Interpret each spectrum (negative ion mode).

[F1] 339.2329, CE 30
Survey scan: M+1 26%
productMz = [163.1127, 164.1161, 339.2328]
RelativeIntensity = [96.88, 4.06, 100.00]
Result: Likely 2,2`-Methylenebis(6-tert-butyl-p-cresol), Cc1cc(Cc2cc(C)cc(C(C)(C)C)c2O)c(O)c(C(C)(C)C)c1 (C23H32O2, [M-H]-). Likely class: Benzene and substituted derivatives. RT 14.6 min.
Peaks:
163.1127 C11H15O-
339.2328 precursor
Chance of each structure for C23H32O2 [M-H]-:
2,2`-Methylenebis(6-tert-butyl-p-cresol), Cc1cc(Cc2cc(C)cc(C(C)(C)C)c2O)c(O)c(C(C)(C)C)c1 88%
something else 12%

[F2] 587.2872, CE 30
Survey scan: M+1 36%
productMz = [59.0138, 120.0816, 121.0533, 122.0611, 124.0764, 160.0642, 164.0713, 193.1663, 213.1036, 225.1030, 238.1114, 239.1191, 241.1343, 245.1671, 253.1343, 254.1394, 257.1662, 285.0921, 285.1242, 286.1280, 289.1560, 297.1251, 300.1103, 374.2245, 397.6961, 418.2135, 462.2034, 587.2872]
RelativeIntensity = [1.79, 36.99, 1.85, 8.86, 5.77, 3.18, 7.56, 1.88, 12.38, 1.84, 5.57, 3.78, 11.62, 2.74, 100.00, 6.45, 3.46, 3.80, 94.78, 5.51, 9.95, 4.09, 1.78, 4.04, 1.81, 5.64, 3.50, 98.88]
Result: Ranked ion formulas (unconfirmed): C33H39N4O6- (100% of fragment height). RT 14.5 min.

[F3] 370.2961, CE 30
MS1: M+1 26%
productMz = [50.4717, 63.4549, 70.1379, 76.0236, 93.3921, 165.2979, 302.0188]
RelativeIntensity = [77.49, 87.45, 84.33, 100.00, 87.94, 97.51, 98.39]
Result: Ion formula probably C21H40NO4-. This scan alone may not settle the call. Some main peaks are unassigned, so the spectrum may be mixed. RT 14.5 min.

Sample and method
MS platform: Thermo Scientific Q Exactive Plus
Repository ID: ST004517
